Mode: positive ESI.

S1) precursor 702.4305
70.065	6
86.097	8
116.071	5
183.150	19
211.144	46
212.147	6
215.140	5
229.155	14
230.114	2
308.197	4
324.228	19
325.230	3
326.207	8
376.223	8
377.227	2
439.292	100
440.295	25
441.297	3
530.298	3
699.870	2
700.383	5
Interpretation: Low-mass fragments fit 86.097 C5H12N+, 70.065 C4H8N+. Eluted at 4.4 min.

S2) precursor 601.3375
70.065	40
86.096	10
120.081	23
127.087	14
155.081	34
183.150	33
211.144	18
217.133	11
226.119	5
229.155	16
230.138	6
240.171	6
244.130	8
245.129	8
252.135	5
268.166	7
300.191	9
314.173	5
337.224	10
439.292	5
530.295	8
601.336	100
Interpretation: Low-mass fragments fit 155.081 C7H11N2O2+, 127.087 C6H11N2O+, 120.081 C8H10N+, 86.096 C5H12N+, 70.065 C4H8N+. Possible markers: 120.081 (phenylalanine immonium), 86.096 (leucine or isoleucine immonium), 70.065 (proline immonium). Eluted at 4.5 min.

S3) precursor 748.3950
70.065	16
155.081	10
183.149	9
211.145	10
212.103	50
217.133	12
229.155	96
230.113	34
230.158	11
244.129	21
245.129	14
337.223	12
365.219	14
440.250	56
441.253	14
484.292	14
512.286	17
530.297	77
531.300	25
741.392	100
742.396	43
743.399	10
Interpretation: Low-mass fragments fit 155.081 C7H11N2O2+, 70.065 C4H8N+. Possible markers: 70.065 (proline immonium). Eluted at 4.5 min.

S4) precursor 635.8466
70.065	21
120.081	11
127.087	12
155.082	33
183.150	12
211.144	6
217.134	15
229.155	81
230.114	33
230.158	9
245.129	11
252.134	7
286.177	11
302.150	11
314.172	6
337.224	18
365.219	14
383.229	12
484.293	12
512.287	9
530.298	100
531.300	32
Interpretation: Low-mass fragments fit 155.082 C7H11N2O2+, 127.087 C6H11N2O+, 120.081 C8H10N+, 70.065 C4H8N+. Possible markers: 70.065 (proline immonium). Eluted at 4.5 min.

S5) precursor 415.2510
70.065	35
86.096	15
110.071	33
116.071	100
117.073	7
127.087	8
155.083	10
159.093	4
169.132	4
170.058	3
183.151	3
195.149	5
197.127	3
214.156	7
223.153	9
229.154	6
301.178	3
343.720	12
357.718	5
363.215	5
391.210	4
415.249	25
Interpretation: Low-mass fragments fit 127.087 C6H11N2O+, 116.071 C5H10NO2+, 110.071 C5H8N3+, 86.096 C5H12N+, 70.065 C4H8N+. Possible markers: 110.071 (histidine immonium), 70.065 (proline immonium). Eluted at 4.8 min.

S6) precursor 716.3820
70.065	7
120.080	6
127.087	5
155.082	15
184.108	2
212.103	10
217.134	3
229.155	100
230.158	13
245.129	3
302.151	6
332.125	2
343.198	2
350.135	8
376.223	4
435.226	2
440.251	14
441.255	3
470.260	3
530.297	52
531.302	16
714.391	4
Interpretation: Low-mass fragments fit 155.082 C7H11N2O2+, 127.087 C6H11N2O+, 120.080 C8H10N+, 70.065 C4H8N+. Eluted at 4.9 min.

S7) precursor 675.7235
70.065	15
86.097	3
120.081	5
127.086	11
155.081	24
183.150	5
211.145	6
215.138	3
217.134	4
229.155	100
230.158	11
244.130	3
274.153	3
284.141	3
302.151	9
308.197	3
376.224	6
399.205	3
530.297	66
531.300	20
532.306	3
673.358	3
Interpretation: Low-mass fragments fit 155.081 C7H11N2O2+, 127.086 C6H11N2O+, 120.081 C8H10N+, 70.065 C4H8N+. Eluted at 5.0 min.

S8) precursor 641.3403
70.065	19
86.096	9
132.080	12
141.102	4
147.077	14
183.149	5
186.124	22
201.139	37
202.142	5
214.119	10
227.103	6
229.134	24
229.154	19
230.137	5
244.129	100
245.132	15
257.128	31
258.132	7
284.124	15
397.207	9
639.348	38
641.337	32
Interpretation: Low-mass fragments fit 147.077 C5H11N2O3+, 132.080 C9H10N+, 86.096 C5H12N+, 70.065 C4H8N+. Possible markers: 70.065 (proline immonium). Eluted at 5.4 min.

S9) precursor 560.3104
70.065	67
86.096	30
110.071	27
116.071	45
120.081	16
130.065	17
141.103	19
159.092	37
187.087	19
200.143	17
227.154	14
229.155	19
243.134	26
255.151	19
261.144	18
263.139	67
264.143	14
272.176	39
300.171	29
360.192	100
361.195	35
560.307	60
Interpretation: Low-mass fragments fit 159.092 C10H11N2+, 130.065 C9H8N+, 110.071 C5H8N3+, 86.096 C5H12N+, 70.065 C4H8N+. Possible markers: 159.092 (tryptophan immonium), 130.065 (indole methylene), 110.071 (histidine immonium). Eluted at 5.8 min.

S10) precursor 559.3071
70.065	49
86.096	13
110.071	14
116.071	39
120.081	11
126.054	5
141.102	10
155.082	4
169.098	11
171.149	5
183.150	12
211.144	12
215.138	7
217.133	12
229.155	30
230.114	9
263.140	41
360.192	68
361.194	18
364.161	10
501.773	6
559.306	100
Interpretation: Low-mass fragments fit 171.149 C9H19N2O+, 141.102 C7H13N2O+, 120.081 C8H10N+, 116.071 C5H10NO2+, 110.071 C5H8N3+, 86.096 C5H12N+, 70.065 C4H8N+. Possible markers: 120.081 (phenylalanine immonium), 110.071 (histidine immonium), 86.096 (leucine or isoleucine immonium). Eluted at 6.0 min.

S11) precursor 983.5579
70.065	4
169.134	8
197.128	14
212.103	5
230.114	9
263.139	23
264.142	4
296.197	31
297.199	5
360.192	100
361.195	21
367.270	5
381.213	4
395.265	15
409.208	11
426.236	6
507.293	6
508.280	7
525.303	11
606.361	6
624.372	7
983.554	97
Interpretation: C48H75N10O12+; most likely C48H74N10O12 as [M+H]+. No structure assigned. This scan alone may not settle the call. Eluted at 6.1 min.
Fragment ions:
  m/z 70.065 C4H8N+
  m/z 169.134 C9H17N2O+
  m/z 197.128 C10H17N2O2+
  m/z 212.103 C9H14N3O3+
  m/z 230.114 C9H16N3O4+
  m/z 263.139 C14H19N2O3+
  m/z 296.197 C15H26N3O3+
  m/z 367.270 C19H35N4O3+
  m/z 983.554 C48H75N10O12+ (precursor)

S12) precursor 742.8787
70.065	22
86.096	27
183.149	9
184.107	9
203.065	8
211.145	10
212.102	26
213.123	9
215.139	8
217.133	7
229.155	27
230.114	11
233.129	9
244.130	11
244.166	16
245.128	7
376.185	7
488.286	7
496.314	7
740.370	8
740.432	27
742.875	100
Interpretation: Low-mass fragments fit 86.096 C5H12N+, 70.065 C4H8N+. Possible markers: 86.096 (leucine or isoleucine immonium), 70.065 (proline immonium). Eluted at 6.1 min.

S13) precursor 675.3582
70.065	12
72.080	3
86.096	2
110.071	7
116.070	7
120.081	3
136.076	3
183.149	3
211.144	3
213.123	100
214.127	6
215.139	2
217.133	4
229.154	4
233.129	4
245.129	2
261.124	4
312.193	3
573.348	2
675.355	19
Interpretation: Low-mass fragments fit 116.070 C5H10NO2+, 110.071 C5H8N3+, 70.065 C4H8N+. Formula candidates: C29H51N6O12+ (92% of fragment height). Eluted at 6.2 min.

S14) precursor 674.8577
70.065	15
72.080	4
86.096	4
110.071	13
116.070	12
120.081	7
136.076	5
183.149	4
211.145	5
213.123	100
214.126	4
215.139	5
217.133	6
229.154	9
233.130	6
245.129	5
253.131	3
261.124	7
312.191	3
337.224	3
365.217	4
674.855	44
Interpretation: Low-mass fragments fit 120.081 C8H10N+, 116.070 C5H10NO2+, 110.071 C5H8N3+, 70.065 C4H8N+. Possible markers: 70.065 (proline immonium). Eluted at 6.2 min.

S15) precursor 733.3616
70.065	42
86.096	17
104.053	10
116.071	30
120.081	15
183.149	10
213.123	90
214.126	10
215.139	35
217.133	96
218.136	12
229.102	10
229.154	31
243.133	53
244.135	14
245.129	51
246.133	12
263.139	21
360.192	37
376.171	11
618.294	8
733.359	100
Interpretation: C35H53N6O9S+; most likely C35H52N6O9S as [M+H]+. No structure assigned. Eluted at 6.2 min.
Fragment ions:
  m/z 70.065 C4H8N+
  m/z 86.096 C5H12N+
  m/z 104.053 C4H10NS+
  m/z 116.071 C5H10NO2+
  m/z 120.081 C8H10N+
  m/z 183.149 C10H19N2O+
  m/z 213.123 C10H17N2O3+
  m/z 215.139 C10H19N2O3+
  m/z 217.133 C13H17N2O+
  m/z 229.102 C6H17N2O7+
  m/z 229.154 C11H21N2O3+
  m/z 243.133 C11H19N2O4+
  m/z 245.129 C14H17N2O2+
  m/z 263.139 C14H19N2O3+
  m/z 376.171 C15H26N3O8+
  m/z 618.294 C30H44N5O7S+
  m/z 733.359 C35H53N6O9S+ (precursor)

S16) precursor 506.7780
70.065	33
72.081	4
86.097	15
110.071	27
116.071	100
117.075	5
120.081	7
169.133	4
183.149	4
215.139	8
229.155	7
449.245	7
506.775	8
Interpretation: Low-mass fragments fit 120.081 C8H10N+, 116.071 C5H10NO2+, 110.071 C5H8N3+, 86.097 C5H12N+, 70.065 C4H8N+. Possible markers: 110.071 (histidine immonium), 70.065 (proline immonium). Eluted at 6.3 min.

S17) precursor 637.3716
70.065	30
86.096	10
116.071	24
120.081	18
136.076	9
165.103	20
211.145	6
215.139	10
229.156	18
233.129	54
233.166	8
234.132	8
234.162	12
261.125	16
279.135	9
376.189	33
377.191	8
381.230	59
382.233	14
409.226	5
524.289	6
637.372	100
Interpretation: Low-mass fragments fit 136.076 C8H10NO+, 116.071 C5H10NO2+, 86.096 C5H12N+, 70.065 C4H8N+. Possible markers: 136.076 (tyrosine immonium), 86.096 (leucine or isoleucine immonium), 70.065 (proline immonium). Eluted at 6.5 min.

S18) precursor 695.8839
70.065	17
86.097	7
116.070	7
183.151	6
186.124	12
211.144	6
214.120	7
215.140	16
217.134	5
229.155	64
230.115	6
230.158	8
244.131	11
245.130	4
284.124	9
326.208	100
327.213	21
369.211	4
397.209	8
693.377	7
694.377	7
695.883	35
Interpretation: Low-mass fragments fit 116.070 C5H10NO2+, 70.065 C4H8N+. Possible markers: 70.065 (proline immonium). Eluted at 6.6 min.

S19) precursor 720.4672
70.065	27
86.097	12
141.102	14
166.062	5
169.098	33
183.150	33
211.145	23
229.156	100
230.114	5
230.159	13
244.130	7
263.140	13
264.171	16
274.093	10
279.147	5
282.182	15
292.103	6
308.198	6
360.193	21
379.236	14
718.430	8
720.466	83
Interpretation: Ion formula probably C36H62N7O8+. Eluted at 6.6 min.
Fragment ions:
  m/z 70.065 C4H8N+
  m/z 86.097 C5H12N+
  m/z 141.102 C7H13N2O+
  m/z 166.062 C7H8N3O2+
  m/z 169.098 C8H13N2O2+
  m/z 211.145 C11H19N2O2+
  m/z 230.114 C9H16N3O4+
  m/z 244.130 C11H14N7+
  m/z 264.171 C14H22N3O2+
  m/z 274.093 C12H12N5O3+
  m/z 282.182 C16H26O4+•
  m/z 360.193 C20H22N7+
  m/z 720.466 C36H62N7O8+ (precursor)

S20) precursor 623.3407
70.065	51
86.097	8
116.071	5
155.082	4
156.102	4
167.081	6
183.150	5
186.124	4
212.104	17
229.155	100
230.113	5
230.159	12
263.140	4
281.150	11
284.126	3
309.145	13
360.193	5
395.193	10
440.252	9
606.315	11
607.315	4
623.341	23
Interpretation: C29H47N6O9+; most likely C29H46N6O9 as [M+H]+. No structure assigned. Eluted at 6.6 min.
Fragment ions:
  m/z 70.065 C4H8N+
  m/z 86.097 C5H12N+
  m/z 116.071 C5H10NO2+
  m/z 155.082 C7H11N2O2+
  m/z 156.102 C8H14NO2+
  m/z 167.081 C8H11N2O2+
  m/z 212.104 C11H16O4+•
  m/z 229.155 C11H21N2O3+
  m/z 230.113 C9H16N3O4+
  m/z 395.193 C18H27N4O6+
  m/z 623.341 C29H47N6O9+ (precursor)

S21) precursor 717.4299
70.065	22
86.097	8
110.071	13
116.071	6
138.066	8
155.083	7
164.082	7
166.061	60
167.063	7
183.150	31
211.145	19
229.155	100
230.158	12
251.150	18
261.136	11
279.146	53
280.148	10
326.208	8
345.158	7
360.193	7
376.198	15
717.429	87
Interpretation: C35H57N8O8+; most likely C35H56N8O8 as [M+H]+. No structure assigned. Eluted at 6.7 min.
Fragment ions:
  m/z 70.065 C4H8N+
  m/z 86.097 C5H12N+
  m/z 110.071 C5H8N3+
  m/z 116.071 C5H10NO2+
  m/z 138.066 C6H8N3O+
  m/z 164.082 C8H10N3O+
  m/z 166.061 C7H8N3O2+
  m/z 183.150 C10H19N2O+
  m/z 229.155 C11H21N2O3+
  m/z 251.150 C12H19N4O2+
  m/z 261.136 C15H19NO3+•
  m/z 279.146 C13H19N4O3+
  m/z 360.193 C20H22N7+
  m/z 376.198 C18H26N5O4+
  m/z 717.429 C35H57N8O8+ (precursor)

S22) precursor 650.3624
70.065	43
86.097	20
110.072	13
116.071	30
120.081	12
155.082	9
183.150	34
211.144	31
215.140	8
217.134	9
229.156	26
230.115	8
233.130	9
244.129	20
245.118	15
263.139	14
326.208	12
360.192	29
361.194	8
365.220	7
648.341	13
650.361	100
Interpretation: Low-mass fragments fit 155.082 C7H11N2O2+, 116.071 C5H10NO2+, 86.097 C5H12N+, 70.065 C4H8N+. Possible markers: 86.097 (leucine or isoleucine immonium), 70.065 (proline immonium). Eluted at 6.7 min.

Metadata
Sample origin: Burkholderia
Instrument: impact
Extract: solid-phase extraction
Genotype: wild type
Strain: Burkholderia cenocepacia K56-2
Medium: LB
Title: Burkholderia trimethoprim LB
